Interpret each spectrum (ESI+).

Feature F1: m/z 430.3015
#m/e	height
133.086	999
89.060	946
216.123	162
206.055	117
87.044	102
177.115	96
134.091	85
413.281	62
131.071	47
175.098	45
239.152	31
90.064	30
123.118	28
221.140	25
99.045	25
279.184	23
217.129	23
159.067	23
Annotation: Ion formula probably C19H44NO9+. Confidence 0.54. tR 2.6 min.
Peaks:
  m/z 87.044 C4H7O2+
  m/z 89.060 C4H9O2+
  m/z 131.071 C6H11O3+
  m/z 133.086 C6H13O3+
  m/z 216.123 C10H18NO4+

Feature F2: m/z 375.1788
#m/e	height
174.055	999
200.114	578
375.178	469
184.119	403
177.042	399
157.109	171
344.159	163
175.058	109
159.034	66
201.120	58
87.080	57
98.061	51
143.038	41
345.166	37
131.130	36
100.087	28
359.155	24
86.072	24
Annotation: Ion formula probably C17H23N6O4+. Confidence 0.51. tR 2.6 min.
Peaks:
  m/z 87.080 C5H11O+
  m/z 98.061 C5H8NO+
  m/z 157.109 C6H13N4O+
  m/z 174.055 C10H8NO2+
  m/z 184.119 C7H14N5O+ (C10H9NO3 lost)
  m/z 200.114 C7H14N5O2+ (C10H9NO2 lost)
  m/z 344.159 C16H20N6O3+•
  m/z 375.178 C17H23N6O4+ precursor

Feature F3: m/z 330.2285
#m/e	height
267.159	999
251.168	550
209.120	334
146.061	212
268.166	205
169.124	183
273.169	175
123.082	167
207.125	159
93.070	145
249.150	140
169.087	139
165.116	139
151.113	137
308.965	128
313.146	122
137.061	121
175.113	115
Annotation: Ion formula probably C17H32NO5+. Confidence 0.87. tR 2.6 min.
Peaks:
  m/z 93.070 C7H9+
  m/z 123.082 C8H11O+
  m/z 151.113 C10H15O+ (C7H17NO4 lost)
  m/z 165.116 C10H15NO+•
  m/z 169.087 C9H13O3+ (C8H19NO2 lost)
  m/z 175.113 C12H15O+ (C5H17NO4 lost)
  m/z 249.150 C15H21O3+ (C2H11NO2 lost)
  m/z 267.159 C15H23O4+ (C2H9NO lost)
  m/z 268.166 C15H24O4+•
  m/z 273.169 C14H25O5+ (C3H7N lost)

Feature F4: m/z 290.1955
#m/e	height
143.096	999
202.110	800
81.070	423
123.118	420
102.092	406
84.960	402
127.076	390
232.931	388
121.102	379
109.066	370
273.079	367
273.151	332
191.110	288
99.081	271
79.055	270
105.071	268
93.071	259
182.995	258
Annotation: Ion formula probably C14H28NO5+. This scan alone may not settle the call. tR 2.6 min.

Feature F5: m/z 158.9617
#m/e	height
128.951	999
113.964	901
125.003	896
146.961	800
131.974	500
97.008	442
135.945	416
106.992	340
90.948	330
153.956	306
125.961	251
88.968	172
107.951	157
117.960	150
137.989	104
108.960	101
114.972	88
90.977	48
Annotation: Likely inorganic or metal-containing ion. Confidence 0.80. tR 2.7 min.

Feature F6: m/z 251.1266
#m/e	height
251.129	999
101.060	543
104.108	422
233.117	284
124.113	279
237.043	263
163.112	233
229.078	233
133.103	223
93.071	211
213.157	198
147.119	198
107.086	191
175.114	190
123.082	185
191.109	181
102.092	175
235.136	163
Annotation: Ion formula probably C14H19O4+. This scan alone may not settle the call. tR 2.7 min.

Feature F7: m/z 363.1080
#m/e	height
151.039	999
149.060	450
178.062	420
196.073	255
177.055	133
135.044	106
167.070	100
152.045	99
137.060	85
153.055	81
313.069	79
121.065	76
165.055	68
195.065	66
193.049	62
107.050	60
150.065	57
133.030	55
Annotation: Likely formula C18H18O8 ([M+H]+, ion C18H19O8+). Confidence 0.88. tR 2.7 min.
Candidates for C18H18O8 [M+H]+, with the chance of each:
  COc1cc(C(=O)C(CO)Oc2ccc(C(=O)O)cc2OC)ccc1O (in silico), p=18%
  something else, p=82%
Peaks:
  m/z 121.065 C8H9O+
  m/z 135.044 C8H7O2+
  m/z 137.060 C8H9O2+
  m/z 149.060 C9H9O2+
  m/z 151.039 C8H7O3+
  m/z 153.055 C8H9O3+
  m/z 165.055 C9H9O3+ (C9H10O5 lost)
  m/z 167.070 C9H11O3+ (C9H8O5 lost)
  m/z 177.055 C10H9O3+ (C8H10O5 lost)
  m/z 178.062 C10H10O3+•
  m/z 193.049 C10H9O4+ (C8H10O4 lost)
  m/z 195.065 C10H11O4+ (C8H8O4 lost)
  m/z 196.073 C10H12O4+•
  m/z 313.069 C17H13O6+ (CH6O2 lost)

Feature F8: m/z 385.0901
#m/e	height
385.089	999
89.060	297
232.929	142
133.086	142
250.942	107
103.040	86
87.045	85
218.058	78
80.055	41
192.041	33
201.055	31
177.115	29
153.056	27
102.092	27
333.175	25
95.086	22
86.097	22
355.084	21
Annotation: Likely formula C18H18O8 ([M+Na]+, ion C18H18NaO8+). This ion alone may not settle the call. Confidence 0.82. tR 2.7 min.
Peaks:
  m/z 87.045 C4H7O2+
  m/z 89.060 C4H9O2+
  m/z 95.086 C7H11+
  m/z 103.040 C4H7O3+
  m/z 133.086 C6H13O3+
  m/z 201.055 C12H9O3+ (C6H9NaO5 lost)
  m/z 218.058 C12H10O4+•
  m/z 385.089 C18H18NaO8+ precursor

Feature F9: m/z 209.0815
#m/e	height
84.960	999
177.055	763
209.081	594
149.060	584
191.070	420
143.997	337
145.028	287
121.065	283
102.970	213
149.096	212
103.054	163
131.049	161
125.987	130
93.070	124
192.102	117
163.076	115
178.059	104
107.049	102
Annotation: Composition C11H13O4+; not identified further. Confidence 1.00. tR 2.7 min.
Peaks:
  m/z 93.070 C7H9+ (C4H4O4 lost)
  m/z 103.054 C8H7+ (C3H6O4 lost)
  m/z 107.049 C7H7O+ (C4H6O3 lost)
  m/z 121.065 C8H9O+ (C3H4O3 lost)
  m/z 131.049 C9H7O+ (C2H6O3 lost)
  m/z 145.028 C9H5O2+ (C2H8O2 lost)
  m/z 149.060 C9H9O2+ (C2H4O2 lost)
  m/z 163.076 C10H11O2+ (CH2O2 lost)
  m/z 177.055 C10H9O3+ (CH4O lost)
  m/z 191.070 C11H11O3+ (H2O lost)
  m/z 209.081 C11H13O4+ precursor

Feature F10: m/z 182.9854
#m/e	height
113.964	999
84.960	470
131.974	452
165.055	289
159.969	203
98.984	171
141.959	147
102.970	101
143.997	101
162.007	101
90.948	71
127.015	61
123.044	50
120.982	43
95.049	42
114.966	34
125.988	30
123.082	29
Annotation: Likely inorganic or metal-containing ion. Confidence 0.80. tR 2.7 min.

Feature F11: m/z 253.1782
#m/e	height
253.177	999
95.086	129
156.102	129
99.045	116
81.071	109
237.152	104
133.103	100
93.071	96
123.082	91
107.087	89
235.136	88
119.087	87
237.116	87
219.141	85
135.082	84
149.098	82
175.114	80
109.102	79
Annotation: Low-mass fragments fit 95.086 C7H11+. tR 2.7 min.

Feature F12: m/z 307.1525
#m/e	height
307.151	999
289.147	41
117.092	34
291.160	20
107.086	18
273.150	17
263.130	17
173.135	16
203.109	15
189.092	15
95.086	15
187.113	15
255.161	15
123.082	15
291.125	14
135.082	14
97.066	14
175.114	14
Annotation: Low-mass fragments fit 135.082 C9H11O+, 117.092 C6H13O2+, 107.086 C8H11+, 97.066 C6H9O+, 95.086 C7H11+. tR 2.7 min.

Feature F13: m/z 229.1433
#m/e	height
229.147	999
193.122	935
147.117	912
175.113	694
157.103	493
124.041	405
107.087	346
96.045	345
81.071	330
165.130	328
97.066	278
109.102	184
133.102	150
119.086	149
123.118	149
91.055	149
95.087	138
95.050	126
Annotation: Candidate ion formulas, none certain: C12H21O4+ 0.87. Top candidate: [M+H]+ of C12H20O4. If C12H21O4+: assigned ions: 193.122 C12H17O2+, 175.113 C12H15O+, 147.117 C11H15+, 133.102 C10H13+, 123.118 C9H15+, 119.086 C9H11+, 109.102 C8H13+, 107.087 C8H11+, 97.066 C6H9O+, 95.087 C7H11+, 95.050 C6H7O+, 91.055 C7H7+, 81.071 C6H9+. Neutral losses: 2 H2O to 193.122. tR 2.7 min.

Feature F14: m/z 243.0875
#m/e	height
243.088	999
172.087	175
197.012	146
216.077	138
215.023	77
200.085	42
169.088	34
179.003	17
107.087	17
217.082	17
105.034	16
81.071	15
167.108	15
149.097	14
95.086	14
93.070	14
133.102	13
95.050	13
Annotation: Likely lumichrome, Cc1cc2nc3[nH]c(=O)[nH]c(=O)c3nc2cc1C (C12H10N4O2, [M+H]+). Likely class: Pteridines and derivatives. Confidence 0.86. tR 2.7 min.
Candidates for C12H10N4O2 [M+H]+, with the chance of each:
  lumichrome, Cc1cc2nc3[nH]c(=O)[nH]c(=O)c3nc2cc1C, p=86%
  something else, p=14%
Peaks:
  m/z 95.050 C6H7O+ (C6H4N4O lost)
  m/z 105.034 C7H5O+ (C5H6N4O lost)
  m/z 172.087 C10H10N3+ (C2HNO2 lost)
  m/z 216.077 C11H10N3O2+ (HCN lost)
  m/z 243.088 C12H11N4O2+ precursor

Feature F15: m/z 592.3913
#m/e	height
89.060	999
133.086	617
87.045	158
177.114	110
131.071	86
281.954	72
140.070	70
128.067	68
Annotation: Likely formula C26H54O13 ([M+NH4]+, ion C26H58NO13+). Confidence 0.75. tR 2.7 min.
Candidates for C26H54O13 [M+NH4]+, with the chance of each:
  CCOCCOCCOCCOCCOCCOCCOCCOCCOCCOCCOCCOCCO, p=43%
  OCCOCCOCCOCCOCCOCCCCOCCOCCOCCOCCOCCOCCO, p=5%
  something else, p=52%
Peaks:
  m/z 87.045 C4H7O2+
  m/z 89.060 C4H9O2+
  m/z 131.071 C6H11O3+
  m/z 133.086 C6H13O3+
  m/z 177.114 C11H15NO+•

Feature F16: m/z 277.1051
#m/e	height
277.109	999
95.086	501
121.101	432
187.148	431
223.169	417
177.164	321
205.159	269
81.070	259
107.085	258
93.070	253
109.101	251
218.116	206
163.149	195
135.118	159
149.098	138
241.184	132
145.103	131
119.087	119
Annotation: Low-mass fragments fit 121.101 C9H13+, 119.087 C9H11+, 109.101 C8H13+, 107.085 C8H11+, 95.086 C7H11+, 93.070 C7H9+, 81.070 C6H9+. tR 2.7 min.

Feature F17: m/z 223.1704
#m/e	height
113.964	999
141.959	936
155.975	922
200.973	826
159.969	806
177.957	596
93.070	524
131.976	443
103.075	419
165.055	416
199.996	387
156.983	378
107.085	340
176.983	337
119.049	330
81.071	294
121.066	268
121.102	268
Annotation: Composition C14H23O2+; not identified further. This scan alone may not settle the call. Much of the strong signal is not assigned to this ion. tR 2.8 min.

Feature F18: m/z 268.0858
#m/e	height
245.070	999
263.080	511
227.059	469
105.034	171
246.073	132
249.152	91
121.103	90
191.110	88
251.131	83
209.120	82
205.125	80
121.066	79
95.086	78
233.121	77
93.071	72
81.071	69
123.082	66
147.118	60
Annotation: Likely metal adduct ion. Confidence 0.55. tR 2.8 min.

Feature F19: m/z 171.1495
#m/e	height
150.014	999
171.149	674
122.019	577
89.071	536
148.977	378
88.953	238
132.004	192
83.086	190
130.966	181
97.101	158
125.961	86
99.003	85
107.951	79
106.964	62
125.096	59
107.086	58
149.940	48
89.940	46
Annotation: Ion formula probably C9H19N2O+. The call may need more than this one scan. Much of the strong signal is not assigned to this ion. tR 2.8 min.

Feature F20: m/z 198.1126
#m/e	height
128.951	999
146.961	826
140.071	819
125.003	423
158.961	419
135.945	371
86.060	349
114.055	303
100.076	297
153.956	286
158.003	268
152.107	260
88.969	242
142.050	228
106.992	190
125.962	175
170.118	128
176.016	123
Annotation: Ion formula probably C10H16NO3+. The call may need more than this one scan. Much of the strong signal is not assigned to this ion. tR 2.8 min.

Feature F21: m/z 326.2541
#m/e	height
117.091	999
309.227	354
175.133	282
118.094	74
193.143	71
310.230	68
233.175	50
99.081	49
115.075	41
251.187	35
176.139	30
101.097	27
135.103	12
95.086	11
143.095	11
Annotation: Tentatively PPG (5), CC(O)COC(C)COC(C)COC(C)COC(C)CO or a related isomer (C15H32O6, [M+NH4]+). Likely class: Organooxygen compounds. Confidence 0.57. tR 2.8 min.
Candidates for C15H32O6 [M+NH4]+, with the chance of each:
  PPG (5), CC(O)COC(C)COC(C)COC(C)COC(C)CO, p=33%
  OCCCOCCCOCCCOCCCOCCCO, p=22%
  CC(O)COCC(C)OCC(C)OCC(C)OCC(C)O (in silico), p=6%
  CC(O)COC(C)COCC(C)OCC(C)OCC(C)O, p=4%
  CC(O)COCC(C)OC(C)COCC(C)OC(C)CO, p=3%
  something else, p=32%
Peaks:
  m/z 99.081 C6H11O+
  m/z 115.075 C6H11O2+
  m/z 117.091 C6H13O2+
  m/z 175.133 C9H19O3+ (C6H17NO3 lost)
  m/z 193.143 C9H21O4+ (C6H15NO2 lost)
  m/z 233.175 C12H25O4+ (C3H11NO2 lost)
  m/z 309.227 C15H33O6+ (NH3 lost)

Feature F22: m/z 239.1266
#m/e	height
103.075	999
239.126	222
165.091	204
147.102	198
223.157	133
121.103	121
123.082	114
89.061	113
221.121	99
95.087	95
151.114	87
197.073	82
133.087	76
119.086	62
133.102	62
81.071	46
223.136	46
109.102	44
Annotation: Ion formula probably C13H19O4+. This scan alone may not settle the call. Confidence 0.71. tR 2.8 min.
Peaks:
  m/z 81.071 C6H9+ (C7H10O4 lost)
  m/z 89.061 C4H9O2+ (C9H10O2 lost)
  m/z 95.087 C7H11+ (C6H8O4 lost)
  m/z 103.075 C5H11O2+ (C8H8O2 lost)
  m/z 109.102 C8H13+ (C5H6O4 lost)
  m/z 119.086 C9H11+ (C4H8O4 lost)
  m/z 133.087 C6H13O3+ (C7H6O lost)
  m/z 133.102 C10H13+ (C3H6O4 lost)
  m/z 147.102 C7H15O3+ (C6H4O lost)
  m/z 165.091 C10H13O2+ (C3H6O2 lost)
  m/z 239.126 C13H19O4+ precursor

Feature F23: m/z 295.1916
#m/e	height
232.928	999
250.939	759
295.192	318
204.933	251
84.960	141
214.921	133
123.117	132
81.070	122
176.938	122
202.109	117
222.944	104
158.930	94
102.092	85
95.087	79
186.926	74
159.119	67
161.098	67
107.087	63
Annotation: Low-mass fragments fit 123.117 C9H15+, 107.087 C8H11+, 102.092 C5H12NO+, 95.087 C7H11+, 81.070 C6H9+. tR 2.8 min.

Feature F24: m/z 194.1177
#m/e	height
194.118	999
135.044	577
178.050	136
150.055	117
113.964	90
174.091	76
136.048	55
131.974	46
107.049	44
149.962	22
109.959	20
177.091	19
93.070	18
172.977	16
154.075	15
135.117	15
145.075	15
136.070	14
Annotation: Likely formula C11H15NO2 ([M+H]+, ion C11H16NO2+). Confidence 0.72. tR 2.8 min.
Peaks:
  m/z 107.049 C7H7O+ (C4H9NO lost)
  m/z 135.044 C8H7O2+ (C3H9N lost)
  m/z 150.055 C8H8NO2+ (C3H8 lost)
  m/z 194.118 C11H16NO2+ precursor

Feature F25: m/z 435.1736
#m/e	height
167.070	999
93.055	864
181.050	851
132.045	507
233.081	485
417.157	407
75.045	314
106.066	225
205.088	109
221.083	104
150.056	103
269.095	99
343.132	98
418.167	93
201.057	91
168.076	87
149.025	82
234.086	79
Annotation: Ion formula probably C21H27N2O8+. This scan alone may not settle the call. Confidence 0.66. tR 2.9 min.
Candidates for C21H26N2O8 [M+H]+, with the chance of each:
  O=C(Nc1ccc(Cc2ccc(NC(=O)OCC(O)CO)cc2)cc1)OCC(O)CO (in silico), p=13%
  something else, p=87%
Peaks:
  m/z 75.045 C3H7O2+
  m/z 93.055 C3H9O3+
  m/z 106.066 C7H8N+
  m/z 132.045 C8H6NO+
  m/z 167.070 C9H11O3+
  m/z 181.050 C9H9O4+
  m/z 205.088 C15H11N+•
  m/z 221.083 C15H11NO+•
  m/z 233.081 C13H13O4+
  m/z 269.095 C20H13O+ (CH14N2O7 lost)

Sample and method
Species: Zea mays with Bacillus subtilis
Mass spectrometer: Q-Exactive
Preparation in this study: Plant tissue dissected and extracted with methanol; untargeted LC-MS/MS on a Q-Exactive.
Treatment: Bacillus subtilis inoculation
Extract: methanol
Material: corn plant tissue
Project: Corn-Bacillus Interaction V
Keywords: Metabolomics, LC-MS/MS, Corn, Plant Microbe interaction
